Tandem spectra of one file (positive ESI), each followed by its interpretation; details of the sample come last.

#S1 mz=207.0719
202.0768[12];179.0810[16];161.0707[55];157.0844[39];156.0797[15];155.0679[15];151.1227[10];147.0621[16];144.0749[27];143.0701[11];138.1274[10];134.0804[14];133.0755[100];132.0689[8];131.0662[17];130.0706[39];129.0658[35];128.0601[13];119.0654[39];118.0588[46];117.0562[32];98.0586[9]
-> No confident formula. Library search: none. It comes off at 2.6 min.

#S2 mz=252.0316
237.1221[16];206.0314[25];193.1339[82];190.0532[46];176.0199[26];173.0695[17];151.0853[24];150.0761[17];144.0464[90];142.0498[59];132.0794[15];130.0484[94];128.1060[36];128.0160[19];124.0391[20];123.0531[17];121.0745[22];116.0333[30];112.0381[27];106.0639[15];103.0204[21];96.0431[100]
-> Small ions: 116.0333 C4H6NO3+. Tentative formulas, best first: C8H14NO4S2+, score 0.09. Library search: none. It comes off at 3.7 min.

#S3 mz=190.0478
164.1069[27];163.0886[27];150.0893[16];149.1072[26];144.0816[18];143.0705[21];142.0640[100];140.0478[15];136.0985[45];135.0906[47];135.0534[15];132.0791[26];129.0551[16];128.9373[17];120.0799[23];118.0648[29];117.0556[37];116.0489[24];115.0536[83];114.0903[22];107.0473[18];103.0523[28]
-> Mass differences fit C2H2O3 to 116.0489. Main product ions: 118.0648 C8H8N+, 115.0536 C9H7+, 103.0523 C8H7+. Tentative composition C10H8NO3+. Some main peaks are unassigned, so the spectrum may be mixed. It comes off at 3.7 min.

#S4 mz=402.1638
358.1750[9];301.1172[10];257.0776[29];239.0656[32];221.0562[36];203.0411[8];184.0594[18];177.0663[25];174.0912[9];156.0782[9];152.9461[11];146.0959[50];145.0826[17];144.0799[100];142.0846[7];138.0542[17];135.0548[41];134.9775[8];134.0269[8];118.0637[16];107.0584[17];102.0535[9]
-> Tentative composition C20H24N3O6+. Confidence 0.58. It comes off at 4.4 min.
Ranked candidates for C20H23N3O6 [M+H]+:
  glutamyl-glutamic acid 2-naphthylamide, NC(CCC(=O)O)C(=O)NC(CCC(=O)O)C(=O)Nc1ccc2ccccc2c1, p=38%
  not listed, p=62%

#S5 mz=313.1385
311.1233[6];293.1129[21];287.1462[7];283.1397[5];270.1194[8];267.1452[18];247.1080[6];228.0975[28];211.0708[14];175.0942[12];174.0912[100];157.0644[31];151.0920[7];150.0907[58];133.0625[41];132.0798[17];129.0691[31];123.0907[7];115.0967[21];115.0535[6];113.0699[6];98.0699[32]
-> Tentative formulas, best first: C14H21N2O6+, score 0.11. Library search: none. It comes off at 4.4 min.

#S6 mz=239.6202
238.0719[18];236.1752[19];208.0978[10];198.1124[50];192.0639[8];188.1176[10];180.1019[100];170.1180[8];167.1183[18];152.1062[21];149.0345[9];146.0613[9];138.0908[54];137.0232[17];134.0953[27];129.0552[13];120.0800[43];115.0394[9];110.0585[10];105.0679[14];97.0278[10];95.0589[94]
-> No confident formula. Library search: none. It comes off at 4.4 min.

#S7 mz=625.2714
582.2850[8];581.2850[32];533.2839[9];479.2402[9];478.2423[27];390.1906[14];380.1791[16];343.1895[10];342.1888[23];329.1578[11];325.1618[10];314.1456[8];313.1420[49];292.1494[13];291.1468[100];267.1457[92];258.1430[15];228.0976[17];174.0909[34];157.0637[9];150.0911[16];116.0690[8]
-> Mass differences fit CO2 to 581.2850. Small ions: 116.0690 C5H10NO2+. No confident formula. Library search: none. It comes off at 4.5 min.

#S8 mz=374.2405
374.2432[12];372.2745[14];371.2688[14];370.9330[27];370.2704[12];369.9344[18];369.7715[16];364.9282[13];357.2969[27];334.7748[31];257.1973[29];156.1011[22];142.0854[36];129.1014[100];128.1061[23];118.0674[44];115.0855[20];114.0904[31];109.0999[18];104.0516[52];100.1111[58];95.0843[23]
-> Small ions: 115.0855 C5H11N2O+, 100.1111 C6H14N+. No confident formula. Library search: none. It comes off at 5.3 min.

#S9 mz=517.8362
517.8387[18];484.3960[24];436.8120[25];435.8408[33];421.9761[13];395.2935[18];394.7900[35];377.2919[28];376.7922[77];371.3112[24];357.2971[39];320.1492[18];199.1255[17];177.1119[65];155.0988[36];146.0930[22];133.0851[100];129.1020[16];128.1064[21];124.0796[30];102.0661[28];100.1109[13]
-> Small ions: 100.1109 C6H14N+. No confident formula. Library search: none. It comes off at 6.6 min.

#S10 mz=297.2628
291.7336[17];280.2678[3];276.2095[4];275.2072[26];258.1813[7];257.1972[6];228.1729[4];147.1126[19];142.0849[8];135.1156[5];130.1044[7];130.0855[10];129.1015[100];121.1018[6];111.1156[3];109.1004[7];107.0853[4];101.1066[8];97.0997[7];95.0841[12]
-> Small ions: 101.1066 C5H13N2+, 97.0997 C7H13+. No confident formula. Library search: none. It comes off at 7.5 min.

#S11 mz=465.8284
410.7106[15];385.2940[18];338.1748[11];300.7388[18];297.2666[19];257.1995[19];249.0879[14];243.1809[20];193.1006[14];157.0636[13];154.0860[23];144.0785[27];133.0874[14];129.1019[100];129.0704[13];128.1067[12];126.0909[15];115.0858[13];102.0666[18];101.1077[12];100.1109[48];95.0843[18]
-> Small ions: 115.0858 C5H11N2O+, 101.1077 C5H13N2+, 100.1109 C6H14N+. No confident formula. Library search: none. It comes off at 7.7 min.

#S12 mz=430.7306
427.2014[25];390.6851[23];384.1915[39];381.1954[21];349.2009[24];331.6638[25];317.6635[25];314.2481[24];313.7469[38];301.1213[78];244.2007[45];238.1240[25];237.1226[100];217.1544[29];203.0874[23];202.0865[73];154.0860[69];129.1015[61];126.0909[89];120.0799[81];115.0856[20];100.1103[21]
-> Small ions: 115.0856 C5H11N2O+, 100.1103 C6H14N+. No confident formula. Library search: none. It comes off at 7.8 min.

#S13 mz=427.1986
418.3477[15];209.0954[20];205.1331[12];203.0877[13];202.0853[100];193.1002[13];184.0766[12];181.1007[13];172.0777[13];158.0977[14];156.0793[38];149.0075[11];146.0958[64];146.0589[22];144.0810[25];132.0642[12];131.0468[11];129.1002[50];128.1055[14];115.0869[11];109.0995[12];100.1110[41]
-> Small ions: 132.0642 C5H10NO3+, 115.0869 C5H11N2O+, 100.1110 C6H14N+. No confident formula. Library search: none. It comes off at 7.9 min.

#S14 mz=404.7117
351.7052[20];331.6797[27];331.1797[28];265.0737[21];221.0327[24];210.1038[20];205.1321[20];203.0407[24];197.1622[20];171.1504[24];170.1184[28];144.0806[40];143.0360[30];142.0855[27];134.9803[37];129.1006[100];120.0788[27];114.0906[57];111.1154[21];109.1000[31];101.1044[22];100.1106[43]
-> Small ions: 170.1184 C9H16NO2+, 111.1154 C8H15+, 100.1106 C6H14N+. No confident formula. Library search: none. It comes off at 8.3 min.

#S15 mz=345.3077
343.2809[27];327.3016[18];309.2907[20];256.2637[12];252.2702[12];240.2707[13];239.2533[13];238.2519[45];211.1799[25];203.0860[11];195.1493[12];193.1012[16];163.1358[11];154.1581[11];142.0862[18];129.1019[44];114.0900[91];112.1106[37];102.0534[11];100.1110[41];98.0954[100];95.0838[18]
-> Small ions: 154.1581 C10H20N+, 112.1106 C7H14N+, 102.0534 C4H8NO2+, 100.1110 C6H14N+, 98.0954 C6H12N+. Tentative formulas, best first: C19H41N2O3+, score 0.30. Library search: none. It comes off at 8.4 min.

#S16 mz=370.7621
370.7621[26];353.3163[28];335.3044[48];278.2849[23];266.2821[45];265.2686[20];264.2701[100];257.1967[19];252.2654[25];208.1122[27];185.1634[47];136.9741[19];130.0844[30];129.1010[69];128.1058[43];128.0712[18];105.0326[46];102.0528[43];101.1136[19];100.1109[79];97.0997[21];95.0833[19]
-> Small ions: 102.0528 C4H8NO2+, 100.1109 C6H14N+, 97.0997 C7H13+. No confident formula. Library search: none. It comes off at 8.7 min.

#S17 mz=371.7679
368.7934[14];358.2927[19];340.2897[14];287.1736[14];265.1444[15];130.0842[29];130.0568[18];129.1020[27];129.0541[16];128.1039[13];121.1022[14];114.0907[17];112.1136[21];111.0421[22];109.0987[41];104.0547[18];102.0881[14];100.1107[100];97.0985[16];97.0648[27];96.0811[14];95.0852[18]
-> Small ions: 121.1022 C9H13+, 100.1107 C6H14N+, 96.0811 C6H10N+. No confident formula. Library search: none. It comes off at 9.0 min.

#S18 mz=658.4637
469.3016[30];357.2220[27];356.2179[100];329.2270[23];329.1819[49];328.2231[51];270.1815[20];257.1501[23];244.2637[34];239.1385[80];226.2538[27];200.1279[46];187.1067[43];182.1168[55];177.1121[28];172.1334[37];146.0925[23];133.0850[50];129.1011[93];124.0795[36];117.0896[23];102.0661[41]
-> Tentative composition C32H68NO12+. The call may need more than this one scan. Confidence 0.54. It comes off at 9.1 min.

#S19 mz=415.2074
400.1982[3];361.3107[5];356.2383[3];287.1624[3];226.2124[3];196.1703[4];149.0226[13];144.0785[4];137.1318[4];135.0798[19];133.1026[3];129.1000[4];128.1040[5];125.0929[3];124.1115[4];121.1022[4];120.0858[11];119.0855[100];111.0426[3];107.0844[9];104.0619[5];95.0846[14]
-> [M+Na]+ of C22H32O6; best candidate, uncertain: CC(=O)OC1(C)C(OC(=O)C2(C)OC2C)CCC2(C)CC(=O)C(=C(C)C)CC21. Confidence 0.52. It comes off at 9.2 min.
Ranked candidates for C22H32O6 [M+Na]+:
  CC(=O)OC1(C)C(OC(=O)C2(C)OC2C)CCC2(C)CC(=O)C(=C(C)C)CC21, p=52%
  not listed, p=48%

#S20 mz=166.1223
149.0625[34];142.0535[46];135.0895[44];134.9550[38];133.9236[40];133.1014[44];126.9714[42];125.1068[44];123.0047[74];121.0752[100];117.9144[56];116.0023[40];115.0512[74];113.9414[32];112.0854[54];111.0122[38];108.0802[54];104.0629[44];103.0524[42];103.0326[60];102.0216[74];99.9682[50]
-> Assigned ions: 108.0802 C7H10N+, 103.0524 C8H7+. Tentative composition C10H16NO+. Some main peaks are unassigned, so the spectrum may be mixed. It comes off at 10.9 min.

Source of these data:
Species: Photorhabdus or Xenorhabdus
Acquired on: impact
Preparation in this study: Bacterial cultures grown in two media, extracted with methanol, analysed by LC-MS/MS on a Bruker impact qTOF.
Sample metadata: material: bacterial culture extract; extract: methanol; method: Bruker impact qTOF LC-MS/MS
Dataset: PhotoXeno Thai screen
Repository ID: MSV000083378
